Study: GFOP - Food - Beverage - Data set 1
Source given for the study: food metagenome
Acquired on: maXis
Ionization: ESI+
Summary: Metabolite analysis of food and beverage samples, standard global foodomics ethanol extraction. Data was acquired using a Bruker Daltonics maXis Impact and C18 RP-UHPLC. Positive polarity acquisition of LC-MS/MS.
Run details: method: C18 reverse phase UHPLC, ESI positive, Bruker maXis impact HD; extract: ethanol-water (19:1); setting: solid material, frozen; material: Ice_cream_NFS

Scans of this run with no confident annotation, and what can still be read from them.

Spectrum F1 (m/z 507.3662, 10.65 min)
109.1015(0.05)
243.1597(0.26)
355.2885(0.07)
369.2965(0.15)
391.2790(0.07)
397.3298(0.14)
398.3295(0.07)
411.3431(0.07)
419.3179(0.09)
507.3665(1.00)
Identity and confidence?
Ion formula probably C28H52NaO6+.
Fragment ions: 507.3665: precursor; 411.3431: C23H48NaO4+; 369.2965: C20H42NaO4+; 243.1597: C13H23O4+; 109.1015: C8H13+

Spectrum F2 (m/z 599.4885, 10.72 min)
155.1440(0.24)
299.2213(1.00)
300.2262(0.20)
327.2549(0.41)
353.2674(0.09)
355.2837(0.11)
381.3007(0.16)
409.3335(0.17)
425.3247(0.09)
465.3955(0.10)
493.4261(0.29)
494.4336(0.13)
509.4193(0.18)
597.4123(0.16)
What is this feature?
Ion formula probably C35H67O7+.
Fragment ions: 509.4193: C31H57O5+; 493.4261: C31H57O4+; 465.3955: C29H53O4+; 425.3247: C25H45O5+; 381.3007: C23H41O4+; 355.2837: C21H39O4+; 353.2674: C21H37O4+; 299.2213: C17H31O4+

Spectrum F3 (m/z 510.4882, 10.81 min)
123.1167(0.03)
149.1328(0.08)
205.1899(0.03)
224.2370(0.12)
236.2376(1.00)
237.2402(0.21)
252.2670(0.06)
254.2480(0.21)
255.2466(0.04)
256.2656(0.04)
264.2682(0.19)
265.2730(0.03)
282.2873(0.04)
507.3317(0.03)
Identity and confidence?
Probably Cer 32:1;O2, C32H63NO3, as [M+H]+.
Fragment ions: 264.2682: C18H34N+; 254.2480: C16H32NO+; 236.2376: C16H30N+; 224.2370: C15H30N+; 149.1328: C11H17+

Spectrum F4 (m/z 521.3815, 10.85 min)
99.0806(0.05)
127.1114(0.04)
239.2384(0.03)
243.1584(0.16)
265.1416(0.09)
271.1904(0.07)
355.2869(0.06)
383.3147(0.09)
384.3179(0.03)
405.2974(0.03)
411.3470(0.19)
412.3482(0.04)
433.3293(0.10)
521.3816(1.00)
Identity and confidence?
Ion formula probably C29H54NaO6+.
Fragment ions: 521.3816: precursor; 411.3470: C25H47O4+; 405.2974: C23H42NaO4+; 383.3147: C23H43O4+; 271.1904: C15H27O4+; 265.1416: C13H22NaO4+; 243.1584: C13H23O4+; 127.1114: C8H15O+; 99.0806: C6H11O+

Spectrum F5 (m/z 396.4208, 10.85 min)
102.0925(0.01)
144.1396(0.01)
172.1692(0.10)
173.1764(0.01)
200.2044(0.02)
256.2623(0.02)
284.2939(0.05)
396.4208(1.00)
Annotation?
[M+H]+ of C26H53NO; a weak lead is N-octyloctadecanamide, CCCCCCCCCCCCCCCCCC(=O)NCCCCCCCC or something close to it.
Possible structures for C26H53NO [M+H]+ (probability): 13% N-octyloctadecanamide, CCCCCCCCCCCCCCCCCC(=O)NCCCCCCCC; 12% N-hexadecyldecanamide, CCCCCCCCCCCCCCCCNC(=O)CCCCCCCCC; 7% 16-methyl-N-octylheptadecanamide, CCCCCCCCNC(=O)CCCCCCCCCCCCCCC(C)C; 4% N,N-dioctyldecanamide, CCCCCCCCCC(=O)N(CCCCCCCC)CCCCCCCC; 64% not listed
Fragment ions: 396.4208: precursor; 284.2939: C18H38NO+; 256.2623: C16H34NO+; 172.1692: C10H22NO+

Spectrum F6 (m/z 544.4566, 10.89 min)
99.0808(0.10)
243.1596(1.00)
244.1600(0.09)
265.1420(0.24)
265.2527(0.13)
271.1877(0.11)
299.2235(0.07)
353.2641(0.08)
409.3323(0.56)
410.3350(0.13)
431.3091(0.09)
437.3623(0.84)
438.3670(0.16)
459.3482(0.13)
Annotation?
Ion formula probably C31H62NO6+.

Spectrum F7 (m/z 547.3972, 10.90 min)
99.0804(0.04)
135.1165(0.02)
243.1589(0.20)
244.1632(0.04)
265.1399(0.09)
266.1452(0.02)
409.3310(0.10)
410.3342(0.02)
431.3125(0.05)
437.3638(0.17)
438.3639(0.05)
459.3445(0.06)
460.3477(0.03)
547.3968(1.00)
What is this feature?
Ion formula probably C31H56NaO6+.
Fragment ions: 547.3968: precursor; 459.3445: C27H48NaO4+; 437.3638: C27H49O4+; 431.3125: C25H44NaO4+; 409.3310: C25H45O4+; 265.1399: C13H22NaO4+; 243.1589: C13H23O4+; 135.1165: C10H15+; 99.0804: C6H11O+

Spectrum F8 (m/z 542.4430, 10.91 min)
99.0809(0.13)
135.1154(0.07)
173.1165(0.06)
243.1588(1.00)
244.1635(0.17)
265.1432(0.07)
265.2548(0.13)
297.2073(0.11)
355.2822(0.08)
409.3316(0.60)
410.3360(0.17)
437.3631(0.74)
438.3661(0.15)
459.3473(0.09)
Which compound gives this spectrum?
Ion formula probably C31H60NO6+.
Fragment ions: 437.3631: C27H49O4+; 409.3316: C25H45O4+; 297.2073: C20H27NO+•; 265.1432: C15H21O4+; 243.1588: C13H23O4+; 173.1165: C9H17O3+; 99.0809: C6H11O+

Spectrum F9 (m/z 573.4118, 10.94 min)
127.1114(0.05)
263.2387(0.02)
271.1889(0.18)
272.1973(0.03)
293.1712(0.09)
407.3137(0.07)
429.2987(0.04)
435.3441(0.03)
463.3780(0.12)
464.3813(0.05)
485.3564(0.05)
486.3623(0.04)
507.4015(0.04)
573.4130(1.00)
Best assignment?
Ion formula probably C33H58NaO6+.
Fragment ions: 573.4130: precursor; 507.4015: C29H56NaO5+; 463.3780: C29H51O4+; 435.3441: C25H48NaO4+; 429.2987: C25H42NaO4+; 293.1712: C15H26NaO4+; 271.1889: C13H28NaO4+; 127.1114: C8H15O+

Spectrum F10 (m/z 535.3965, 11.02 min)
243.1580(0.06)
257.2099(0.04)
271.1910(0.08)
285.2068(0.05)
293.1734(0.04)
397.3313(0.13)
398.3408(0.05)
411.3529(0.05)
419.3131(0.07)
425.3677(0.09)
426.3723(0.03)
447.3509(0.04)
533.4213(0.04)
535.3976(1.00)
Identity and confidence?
Composition C30H56NaO6+; not identified further. A better scan would help confirm this.

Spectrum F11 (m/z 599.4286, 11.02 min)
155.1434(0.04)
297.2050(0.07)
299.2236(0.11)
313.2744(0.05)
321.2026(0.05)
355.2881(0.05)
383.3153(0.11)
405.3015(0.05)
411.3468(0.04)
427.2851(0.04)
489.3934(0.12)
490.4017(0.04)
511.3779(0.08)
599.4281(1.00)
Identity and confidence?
Ion formula probably C35H60NaO6+.
Fragment ions: 599.4281: precursor; 511.3779: C33H51O4+; 490.4017: C31H54O4+•; 489.3934: C31H53O4+; 411.3468: C25H47O4+; 383.3153: C23H43O4+; 321.2026: C17H30NaO4+; 313.2744: C19H37O3+; 297.2050: C17H29O4+; 155.1434: C10H19O+

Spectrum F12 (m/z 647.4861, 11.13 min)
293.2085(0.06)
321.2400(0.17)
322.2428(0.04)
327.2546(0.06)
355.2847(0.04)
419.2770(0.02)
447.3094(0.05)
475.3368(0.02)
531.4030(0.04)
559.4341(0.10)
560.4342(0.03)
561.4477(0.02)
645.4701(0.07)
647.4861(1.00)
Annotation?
Ion formula probably C37H68NaO7+. A better scan would help confirm this.
Fragment ions: 647.4861: precursor; 561.4477: C33H62NaO5+; 531.4030: C31H56NaO5+; 447.3094: C25H44NaO5+; 419.2770: C23H40NaO5+; 355.2847: C21H39O4+; 321.2400: C18H34NaO3+; 293.2085: C16H30NaO3+

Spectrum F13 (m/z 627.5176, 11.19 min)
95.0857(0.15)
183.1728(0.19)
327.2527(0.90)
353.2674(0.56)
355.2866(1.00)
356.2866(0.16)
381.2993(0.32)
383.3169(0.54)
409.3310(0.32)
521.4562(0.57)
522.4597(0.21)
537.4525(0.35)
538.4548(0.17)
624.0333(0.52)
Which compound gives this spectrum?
Ion formula probably C37H71O7+. A better scan would help confirm this.
Fragment ions: 537.4525: C33H61O5+; 521.4562: C33H61O4+; 409.3310: C25H45O4+; 383.3169: C23H43O4+; 381.2993: C23H41O4+; 353.2674: C21H37O4+; 327.2527: C19H35O4+; 95.0857: C7H11+

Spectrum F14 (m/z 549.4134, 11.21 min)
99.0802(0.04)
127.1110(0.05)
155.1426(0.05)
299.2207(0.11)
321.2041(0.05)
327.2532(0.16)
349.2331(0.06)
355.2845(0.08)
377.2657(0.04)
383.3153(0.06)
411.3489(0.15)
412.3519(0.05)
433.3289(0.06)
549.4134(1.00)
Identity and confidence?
Ion formula probably C31H58NaO6+.
Fragment ions: 549.4134: precursor; 433.3289: C25H46NaO4+; 383.3153: C23H43O4+; 377.2657: C21H38NaO4+; 355.2845: C21H39O4+; 327.2532: C19H35O4+; 321.2041: C17H30NaO4+; 299.2207: C17H31O4+; 155.1426: C10H19O+; 127.1110: C8H15O+; 99.0802: C6H11O+

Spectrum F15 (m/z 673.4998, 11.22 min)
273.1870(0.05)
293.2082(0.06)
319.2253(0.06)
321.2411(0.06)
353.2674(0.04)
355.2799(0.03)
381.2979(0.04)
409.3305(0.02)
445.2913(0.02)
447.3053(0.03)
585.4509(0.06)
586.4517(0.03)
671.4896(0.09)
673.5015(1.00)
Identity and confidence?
Ion formula probably C39H70NaO7+. A better scan would help confirm this.
Fragment ions: 673.5015: precursor; 445.2913: C25H42NaO5+; 409.3305: C25H45O4+; 381.2979: C21H42NaO4+; 293.2082: C16H30NaO3+

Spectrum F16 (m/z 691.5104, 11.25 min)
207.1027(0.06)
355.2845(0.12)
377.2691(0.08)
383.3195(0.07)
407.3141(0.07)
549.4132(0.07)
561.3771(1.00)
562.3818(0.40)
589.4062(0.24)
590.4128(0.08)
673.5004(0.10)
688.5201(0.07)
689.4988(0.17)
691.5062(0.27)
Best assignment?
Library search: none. Tentative formulas, best first: C39H72NaO8+ (score 0.46, explains 81%). Losses from the precursor: H2O to 673.5004.

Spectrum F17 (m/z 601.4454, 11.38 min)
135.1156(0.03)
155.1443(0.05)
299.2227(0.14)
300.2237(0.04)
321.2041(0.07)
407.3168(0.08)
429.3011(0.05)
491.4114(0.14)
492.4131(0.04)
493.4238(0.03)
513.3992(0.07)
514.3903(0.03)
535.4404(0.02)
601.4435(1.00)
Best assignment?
Ion formula probably C35H62NaO6+.

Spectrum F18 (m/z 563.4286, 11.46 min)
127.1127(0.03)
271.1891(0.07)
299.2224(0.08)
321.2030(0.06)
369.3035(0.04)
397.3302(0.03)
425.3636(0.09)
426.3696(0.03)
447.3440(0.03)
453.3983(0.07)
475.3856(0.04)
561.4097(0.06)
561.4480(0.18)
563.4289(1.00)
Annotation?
Composition C32H60NaO6+; not identified further.
Fragment ions: 563.4289: precursor; 447.3440: C26H48NaO4+; 425.3636: C26H49O4+; 321.2030: C17H30NaO4+; 299.2224: C17H31O4+; 271.1891: C15H27O4+; 127.1127: C8H15O+

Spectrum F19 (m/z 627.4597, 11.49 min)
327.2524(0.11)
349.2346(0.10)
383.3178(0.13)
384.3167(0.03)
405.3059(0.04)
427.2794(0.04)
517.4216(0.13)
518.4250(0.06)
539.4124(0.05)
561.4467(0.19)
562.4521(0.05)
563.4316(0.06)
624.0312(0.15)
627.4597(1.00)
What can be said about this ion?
Composition C37H64NaO6+; not identified further. A better scan would help confirm this.

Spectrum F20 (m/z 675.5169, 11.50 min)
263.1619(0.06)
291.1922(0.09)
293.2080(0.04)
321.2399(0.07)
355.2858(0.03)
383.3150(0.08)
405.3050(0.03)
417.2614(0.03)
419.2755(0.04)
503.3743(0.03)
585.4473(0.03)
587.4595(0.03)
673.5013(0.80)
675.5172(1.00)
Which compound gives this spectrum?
Ion formula probably C39H72NaO7+. A better scan would help confirm this.

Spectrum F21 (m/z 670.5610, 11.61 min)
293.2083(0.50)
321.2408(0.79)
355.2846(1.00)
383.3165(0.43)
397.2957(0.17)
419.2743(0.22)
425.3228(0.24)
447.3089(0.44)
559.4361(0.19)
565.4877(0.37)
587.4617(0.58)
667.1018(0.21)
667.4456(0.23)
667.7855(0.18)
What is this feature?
Ion formula probably C39H76NO7+. This spectrum alone may not be enough to confirm it.

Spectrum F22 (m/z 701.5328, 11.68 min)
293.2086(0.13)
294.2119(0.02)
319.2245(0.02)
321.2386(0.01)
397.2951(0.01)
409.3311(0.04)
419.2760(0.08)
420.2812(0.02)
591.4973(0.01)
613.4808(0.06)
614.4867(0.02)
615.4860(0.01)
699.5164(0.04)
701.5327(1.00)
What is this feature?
Ion formula probably C41H74NaO7+.
Fragment ions: 701.5327: precursor; 419.2760: C23H40NaO5+; 409.3311: C25H45O4+; 397.2951: C23H41O5+; 321.2386: C18H34NaO3+; 319.2245: C18H32NaO3+; 293.2086: C16H30NaO3+

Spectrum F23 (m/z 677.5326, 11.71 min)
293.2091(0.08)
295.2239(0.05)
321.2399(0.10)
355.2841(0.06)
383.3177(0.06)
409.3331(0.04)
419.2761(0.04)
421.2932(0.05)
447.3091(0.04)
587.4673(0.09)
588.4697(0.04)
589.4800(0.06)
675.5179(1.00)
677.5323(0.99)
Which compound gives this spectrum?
Ion formula probably C39H74NaO7+.

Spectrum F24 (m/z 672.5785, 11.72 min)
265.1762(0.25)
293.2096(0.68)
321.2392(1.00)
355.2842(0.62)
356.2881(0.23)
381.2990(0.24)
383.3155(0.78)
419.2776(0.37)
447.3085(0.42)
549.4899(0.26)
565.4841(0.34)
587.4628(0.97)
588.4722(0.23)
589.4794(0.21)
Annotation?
Ion formula probably C39H78NO7+. This ion alone may not settle the call. Much of the strong signal is not assigned to this ion.

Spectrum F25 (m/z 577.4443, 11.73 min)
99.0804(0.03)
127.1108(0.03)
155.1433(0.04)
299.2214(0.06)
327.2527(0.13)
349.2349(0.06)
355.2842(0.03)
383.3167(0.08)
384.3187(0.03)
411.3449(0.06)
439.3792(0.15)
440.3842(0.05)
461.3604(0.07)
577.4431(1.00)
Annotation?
Ion formula probably C33H62NaO6+.
Fragment ions: 577.4431: precursor; 461.3604: C27H50NaO4+; 439.3792: C27H51O4+; 383.3167: C23H43O4+; 355.2842: C21H39O4+; 349.2349: C19H34NaO4+; 327.2527: C19H35O4+; 299.2214: C17H31O4+; 155.1433: C10H19O+; 127.1108: C8H15O+; 99.0804: C6H11O+

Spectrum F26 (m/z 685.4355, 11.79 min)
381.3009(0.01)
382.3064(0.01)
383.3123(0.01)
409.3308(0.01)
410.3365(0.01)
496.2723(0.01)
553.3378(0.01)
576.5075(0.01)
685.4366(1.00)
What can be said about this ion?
Ion formula probably C42H63NaO4P+. This ion alone may not settle the call.

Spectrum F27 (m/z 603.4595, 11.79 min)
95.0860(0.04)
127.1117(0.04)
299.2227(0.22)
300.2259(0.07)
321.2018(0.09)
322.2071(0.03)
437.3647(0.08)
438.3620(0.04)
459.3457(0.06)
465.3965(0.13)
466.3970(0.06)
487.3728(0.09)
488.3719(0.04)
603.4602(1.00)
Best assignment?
Ion formula probably C35H64NaO6+. A better scan would help confirm this.

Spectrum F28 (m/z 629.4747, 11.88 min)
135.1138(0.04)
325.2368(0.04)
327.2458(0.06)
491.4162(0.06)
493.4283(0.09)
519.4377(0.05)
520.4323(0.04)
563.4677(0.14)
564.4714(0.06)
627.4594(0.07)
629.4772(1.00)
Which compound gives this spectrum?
Ion formula probably C37H66NaO6+. A better scan would help confirm this.

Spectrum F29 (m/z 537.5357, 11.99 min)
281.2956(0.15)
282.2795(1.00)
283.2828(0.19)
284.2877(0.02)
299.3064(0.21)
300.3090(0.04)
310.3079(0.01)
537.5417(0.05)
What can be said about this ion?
[M+H]+ of C34H68N2O2; a weak lead is N-[2-(hexadecanoylamino)ethyl]hexadecanamide, CCCCCCCCCCCCCCCC(=O)NCCNC(=O)CCCCCCCCCCCCCCC or something close to it. Class: Fatty Acyls.
Possible structures for C34H68N2O2 [M+H]+ (probability): 68% N-[2-(hexadecanoylamino)ethyl]hexadecanamide, CCCCCCCCCCCCCCCC(=O)NCCNC(=O)CCCCCCCCCCCCCCC; 32% not listed
Fragment ions: 299.3064: C18H39N2O+; 282.2795: C18H36NO+; 281.2956: C18H37N2+
